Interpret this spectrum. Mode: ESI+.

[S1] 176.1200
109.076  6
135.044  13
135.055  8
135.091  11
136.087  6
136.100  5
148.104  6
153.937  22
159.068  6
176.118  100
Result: Small ions: 136.087 C7H10N3+. tR 8.6 min.

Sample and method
Organism or sample type: Rattus norvegicus
Instrument: Q Exactive
Study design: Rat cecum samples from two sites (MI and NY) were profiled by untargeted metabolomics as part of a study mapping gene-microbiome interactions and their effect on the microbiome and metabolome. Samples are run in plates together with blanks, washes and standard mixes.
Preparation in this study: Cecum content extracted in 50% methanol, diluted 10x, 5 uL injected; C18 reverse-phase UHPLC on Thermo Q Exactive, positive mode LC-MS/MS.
Run details: setting: site NY; method: C18 reverse phase, positive mode, Q Exactive; material: cecum; extract: 50% MeOH
Project: CMI - SEED - Cecum Metabolomics
